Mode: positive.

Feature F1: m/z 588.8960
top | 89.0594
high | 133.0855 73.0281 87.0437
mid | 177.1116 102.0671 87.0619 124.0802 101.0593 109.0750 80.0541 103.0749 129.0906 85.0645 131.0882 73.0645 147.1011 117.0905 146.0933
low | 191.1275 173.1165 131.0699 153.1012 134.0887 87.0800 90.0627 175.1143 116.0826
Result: Small ions: 147.1011 C7H15O3+, 129.0906 C7H13O2+, 117.0905 C6H13O2+, 103.0749 C5H11O2+, 101.0593 C5H9O2+, 89.0594 C4H9O2+, 87.0437 C4H7O2+, 85.0645 C5H9O+, 73.0645 C4H9O+, 73.0281 C3H5O2+. No formula scored well. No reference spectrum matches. RT 25.6 min.

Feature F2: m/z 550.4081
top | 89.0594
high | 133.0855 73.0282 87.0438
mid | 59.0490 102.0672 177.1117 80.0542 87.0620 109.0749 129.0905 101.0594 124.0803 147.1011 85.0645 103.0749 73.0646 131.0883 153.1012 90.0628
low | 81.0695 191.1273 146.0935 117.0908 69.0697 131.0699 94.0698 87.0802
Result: Small ions: 147.1011 C7H15O3+, 129.0905 C7H13O2+, 103.0749 C5H11O2+, 101.0594 C5H9O2+, 89.0594 C4H9O2+, 87.0438 C4H7O2+, 85.0645 C5H9O+, 73.0646 C4H9O+, 73.0282 C3H5O2+, 59.0490 C3H7O+. No formula scored well. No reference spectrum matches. RT 25.7 min.

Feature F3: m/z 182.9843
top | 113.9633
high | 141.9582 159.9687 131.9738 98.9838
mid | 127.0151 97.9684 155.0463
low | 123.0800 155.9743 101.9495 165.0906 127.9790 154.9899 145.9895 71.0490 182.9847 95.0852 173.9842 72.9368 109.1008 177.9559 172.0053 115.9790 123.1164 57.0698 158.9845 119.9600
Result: Reads as iron adduct ion (FeC5H7N2O2+). (p = 0.93). RT 25.7 min.

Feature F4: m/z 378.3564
top | 227.2000 89.0594 101.0593 [C5H9O2+]
high | 57.0697 [C4H9+] 74.0962 151.0960 [C6H15O4+] 71.0853 [C5H11+] 133.0855 228.2036 85.1009 [C6H13+] 73.0281 [C3H5O2+]
mid | 59.0490 [C3H7O+] 87.0438 [C4H7O2+] 69.0697 [C5H9+] 81.0696 [C6H9+] 95.0852 [C7H11+] 195.1221 83.0854 [C6H11+] 99.1166 [C7H15+] 109.1008 [C8H13+] 277.0940
low | 333.2017 133.1005 121.1011 [C9H13+] 119.0850 [C9H11+] 248.8999 152.0994 107.0700 [C4H11O3+]
Result: Best ion formula, uncertain: C21H48NO4+. (p = 0.78). RT 25.8 min.

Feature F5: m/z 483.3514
top | 59.0490 [C3H7O+] 99.0801 [C6H11O+]
high | 117.0907 [C6H13O2+] 157.1219 [C9H17O2+]
mid | 81.0696 [C6H9+] 85.0644 [C5H9O+] 89.0594 [C4H9O2+] 69.0697 [C5H9+] 57.0333 [C3H5O+] 133.0855 143.1064 [C8H15O2+] 115.0749 [C6H11O2+] 87.0438 [C4H7O2+] 83.0852 [C6H11+] 175.1324 [C9H19O3+] 155.1064 [C9H15O2+] 109.1010 [C8H13+] 215.1635 [C12H23O3+] 127.1115 [C8H15O+] 101.0595 [C5H9O2+] 97.0644 [C6H9O+] 73.0646 [C4H9O+] 73.0282 [C3H5O2+] 55.0541 [C4H7+]
low | 121.1010 [C9H13+] 135.1164 [C10H15+] 123.1165 [C9H15+] 113.0595 [C6H9O2+]
Result: Likely PPG (8), CC(O)COC(C)COC(C)COC(C)COC(C)COC(C)COC(C)COC(C)CO or a close isomer (C24H50O9, [M+H]+). Class: Organooxygen compounds. (p = 0.75). RT 25.8 min.

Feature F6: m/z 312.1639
top | 73.0282 [C3H5O2+]
high | 133.0854 239.1481 [C10H23O6+ loss of C2H3NO2] 89.0594 [C4H9O2+] 248.9000
mid | 91.0539 [C7H7+] 266.1284 266.9107 59.0490 [C3H7O+] 109.1008 [C8H13+] 220.9049 177.1115 [C8H17O4+ loss of C4H9NO4] 87.0438 [C4H7O2+] 57.0697 [C4H9+] 69.0696 [C5H9+]
low | 230.8894 95.0852 [C7H11+] 98.9838 101.0594 [C5H9O2+] 151.0960 81.0696 97.1009 173.1322 149.0227 100.1117 71.0489 71.0854 195.1221
Result: Likely formula C12H22O8 ([M+NH4]+, ion C12H26NO8+). (p = 0.77). RT 25.6 min.
Candidates for C12H22O8 [M+NH4]+, with the chance of each: 0.14 O=COCCOCCOCCOCCOCCOC=O (in silico) | 0.07 O=C(O)CCOCCOCCOCCOCCC(=O)O | 0.79 something else

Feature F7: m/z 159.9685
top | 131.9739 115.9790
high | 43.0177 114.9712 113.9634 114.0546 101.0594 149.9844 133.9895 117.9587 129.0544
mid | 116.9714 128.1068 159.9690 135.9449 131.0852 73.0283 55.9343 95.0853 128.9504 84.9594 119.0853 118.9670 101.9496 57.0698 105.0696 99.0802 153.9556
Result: Reads as iron adduct ion (FeC3H6NO3+). (p = 0.97). RT 25.7 min.

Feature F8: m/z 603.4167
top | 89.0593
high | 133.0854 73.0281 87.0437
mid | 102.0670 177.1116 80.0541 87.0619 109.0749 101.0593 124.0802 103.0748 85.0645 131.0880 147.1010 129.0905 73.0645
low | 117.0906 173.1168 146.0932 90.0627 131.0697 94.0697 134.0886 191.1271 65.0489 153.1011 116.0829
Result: Small ions: 147.1010 C7H15O3+, 129.0905 C7H13O2+, 103.0748 C5H11O2+, 101.0593 C5H9O2+, 89.0593 C4H9O2+, 87.0437 C4H7O2+, 85.0645 C5H9O+, 73.0645 C4H9O+, 73.0281 C3H5O2+. No formula scored well. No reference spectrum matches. RT 25.8 min.

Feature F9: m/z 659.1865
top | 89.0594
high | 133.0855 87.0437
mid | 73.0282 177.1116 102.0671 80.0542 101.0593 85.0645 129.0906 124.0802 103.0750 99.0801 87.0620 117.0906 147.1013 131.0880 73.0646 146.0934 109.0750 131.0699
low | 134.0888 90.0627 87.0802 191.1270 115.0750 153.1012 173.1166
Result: Small ions: 147.1013 C7H15O3+, 131.0699 C6H11O3+, 129.0906 C7H13O2+, 117.0906 C6H13O2+, 103.0750 C5H11O2+, 101.0593 C5H9O2+, 99.0801 C6H11O+, 89.0594 C4H9O2+, 87.0437 C4H7O2+, 85.0645 C5H9O+, 73.0646 C4H9O+, 73.0282 C3H5O2+. Candidate ion formulas, none certain: C37H32NaO10+ (score 0.19, explains 82%). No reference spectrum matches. RT 25.6 min.

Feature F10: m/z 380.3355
top | 89.0594
high | 133.0856 195.1222 [C8H19O5+ loss of C12H27N] 71.0853 [C5H11+]
mid | 57.0697 [C4H9+] 85.1009 [C6H13+] 335.2786 [C18H39O5+ loss of C2H7N] 177.1117 151.0961 [C6H15O4+] 107.0699 [C4H11O3+] 59.0490 [C3H7O+] 101.0594 [C5H9O2+] 73.0282 [C3H5O2+]
low | 73.0646 [C4H9O+] 363.3089 [C20H43O5+ loss of NH3] 87.0437 [C4H7O2+] 99.1165 [C7H15+] 74.0963 83.0853 336.1616 115.0750 90.0627 69.0697 229.2155 97.1008 141.1635 81.0695 95.0852
Result: Likely 3,6,9,12-Tetraoxatetracosan-1-ol, CCCCCCCCCCCCOCCOCCOCCOCCO or a close isomer (C20H42O5, [M+NH4]+). Class: Organooxygen compounds. (p = 0.78). RT 25.7 min.
Candidates for C20H42O5 [M+NH4]+, with the chance of each: 0.78 3,6,9,12-Tetraoxatetracosan-1-ol, CCCCCCCCCCCCOCCOCCOCCOCCO | 0.05 2-[2-[2-[2-(5-methylundecoxy)ethoxy]ethoxy]ethoxy]ethanol, CCCCCCC(C)CCCCOCCOCCOCCOCCO | 0.17 something else

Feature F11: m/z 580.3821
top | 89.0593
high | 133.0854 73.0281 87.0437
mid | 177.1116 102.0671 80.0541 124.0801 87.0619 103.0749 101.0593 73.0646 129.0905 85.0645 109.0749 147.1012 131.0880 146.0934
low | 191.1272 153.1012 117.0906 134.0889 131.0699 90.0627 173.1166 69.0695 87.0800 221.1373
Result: Candidate ion formulas, none certain: C32H54NO8+ (score 0.63, explains 77%). If C32H54NO8+: fragments: 191.1272 C9H19O4+, 147.1012 C7H15O3+, 131.0699 C6H11O3+, 129.0905 C7H13O2+, 117.0906 C6H13O2+, 103.0749 C5H11O2+, 101.0593 C5H9O2+, 87.0437 C4H7O2+, 85.0645 C5H9O+, 73.0646 C4H9O+, 73.0281 C3H5O2+. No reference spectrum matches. RT 25.6 min.

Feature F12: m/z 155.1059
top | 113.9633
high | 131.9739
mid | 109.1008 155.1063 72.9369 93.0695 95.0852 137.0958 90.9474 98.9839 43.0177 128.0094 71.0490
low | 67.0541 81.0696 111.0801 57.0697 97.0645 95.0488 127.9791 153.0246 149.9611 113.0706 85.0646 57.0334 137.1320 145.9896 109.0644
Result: Likely formula C9H14O2 ([M+H]+, ion C9H15O2+). Some main peaks are unassigned, so the spectrum may be mixed. RT 25.8 min.

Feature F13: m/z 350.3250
top | 227.2000 101.0594 [C5H9O2+]
high | 89.0594 151.0961 [C6H15O4+ loss of C13H29N] 87.0438 [C4H7O2+]
mid | 71.0853 [C5H11+] 57.0697 [C4H9+] 85.1009 [C6H13+] 133.0854 228.2034 59.0490 [C3H7O+]
low | 199.1689 73.0282 69.0697 99.1165 83.0853 107.0701 121.1007 95.0854 195.1221 333.2987 57.0334 90.0628 74.0962 97.1009 113.1323 117.0907 177.1636
Result: Likely formula C19H40O4 ([M+NH4]+, ion C19H44NO4+). (p = 0.88). RT 25.7 min.
Candidates for C19H40O4 [M+NH4]+, with the chance of each: 0.45 2-[2-(2-tridecoxyethoxy)ethoxy]ethanol, CCCCCCCCCCCCCOCCOCCOCCO | 0.05 2-[2-[2-(11-methyldodecoxy)ethoxy]ethoxy]ethanol, CC(C)CCCCCCCCCCOCCOCCOCCO | 0.50 something else

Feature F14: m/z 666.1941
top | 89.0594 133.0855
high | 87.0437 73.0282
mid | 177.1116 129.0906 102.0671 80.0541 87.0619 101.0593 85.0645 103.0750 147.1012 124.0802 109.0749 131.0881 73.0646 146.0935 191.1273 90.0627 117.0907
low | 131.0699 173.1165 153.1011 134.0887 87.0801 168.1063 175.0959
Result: Small ions: 147.1012 C7H15O3+, 129.0906 C7H13O2+, 117.0907 C6H13O2+, 103.0750 C5H11O2+, 101.0593 C5H9O2+, 89.0594 C4H9O2+, 87.0437 C4H7O2+, 85.0645 C5H9O+, 73.0646 C4H9O+, 73.0282 C3H5O2+. Candidate ion formulas, none certain: C37H32NO11+ (score 0.42, explains 78%). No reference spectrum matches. RT 25.6 min.

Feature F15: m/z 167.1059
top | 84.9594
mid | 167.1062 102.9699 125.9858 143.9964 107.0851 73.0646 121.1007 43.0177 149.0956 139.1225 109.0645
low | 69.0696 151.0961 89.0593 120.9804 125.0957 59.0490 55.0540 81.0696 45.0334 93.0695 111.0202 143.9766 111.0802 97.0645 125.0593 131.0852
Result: Best ion formula, uncertain: C10H15O2+. Some main peaks are unassigned, so the spectrum may be mixed. RT 25.6 min.

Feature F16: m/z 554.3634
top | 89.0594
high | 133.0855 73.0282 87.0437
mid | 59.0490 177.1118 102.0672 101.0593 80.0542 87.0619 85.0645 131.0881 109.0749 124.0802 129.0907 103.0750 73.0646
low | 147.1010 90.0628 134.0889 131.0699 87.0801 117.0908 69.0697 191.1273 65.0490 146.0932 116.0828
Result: Small ions: 129.0907 C7H13O2+, 103.0750 C5H11O2+, 101.0593 C5H9O2+, 89.0594 C4H9O2+, 87.0437 C4H7O2+, 85.0645 C5H9O+, 73.0646 C4H9O+, 73.0282 C3H5O2+, 59.0490 C3H7O+. Candidate ion formulas, none certain: C28H53NNaO8+ (score 0.10, explains 75%). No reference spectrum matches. RT 25.8 min.

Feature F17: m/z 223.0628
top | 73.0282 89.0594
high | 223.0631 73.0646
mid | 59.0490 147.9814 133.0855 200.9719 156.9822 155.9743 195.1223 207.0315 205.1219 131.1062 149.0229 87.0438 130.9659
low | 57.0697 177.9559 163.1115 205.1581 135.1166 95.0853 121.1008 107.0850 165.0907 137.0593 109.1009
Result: Small ions: 131.1062 C7H15O2+, 89.0594 C4H9O2+, 87.0438 C4H7O2+, 73.0646 C4H9O+, 73.0282 C3H5O2+, 59.0490 C3H7O+. No formula scored well. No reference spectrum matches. RT 25.7 min.

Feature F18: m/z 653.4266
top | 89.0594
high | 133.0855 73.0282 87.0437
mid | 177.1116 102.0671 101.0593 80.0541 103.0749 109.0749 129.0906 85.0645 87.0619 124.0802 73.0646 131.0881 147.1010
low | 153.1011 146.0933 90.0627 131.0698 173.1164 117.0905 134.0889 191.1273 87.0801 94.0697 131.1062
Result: Small ions: 147.1010 C7H15O3+, 129.0906 C7H13O2+, 103.0749 C5H11O2+, 101.0593 C5H9O2+, 89.0594 C4H9O2+, 87.0437 C4H7O2+, 85.0645 C5H9O+, 73.0646 C4H9O+, 73.0282 C3H5O2+. Candidate ion formulas, none certain: C35H62N2O7P+ (score 0.41, explains 75%). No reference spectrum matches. RT 25.8 min.

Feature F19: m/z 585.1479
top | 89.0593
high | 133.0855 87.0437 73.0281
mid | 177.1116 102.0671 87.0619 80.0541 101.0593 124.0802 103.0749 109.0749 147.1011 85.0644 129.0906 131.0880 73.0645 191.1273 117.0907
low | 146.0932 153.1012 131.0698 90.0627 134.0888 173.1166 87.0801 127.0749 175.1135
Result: Small ions: 147.1011 C7H15O3+, 129.0906 C7H13O2+, 117.0907 C6H13O2+, 103.0749 C5H11O2+, 101.0593 C5H9O2+, 89.0593 C4H9O2+, 87.0437 C4H7O2+, 85.0644 C5H9O+, 73.0645 C4H9O+, 73.0281 C3H5O2+. Candidate ion formulas, none certain: C31H25N2O10+ (score 0.25, explains 80%). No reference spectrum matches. RT 25.6 min.

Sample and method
Species: Archangium primigenium
Acquired on: Orbitrap Fusion
Method: Orbitrap Fusion
Project: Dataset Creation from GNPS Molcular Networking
Tags: Archangium
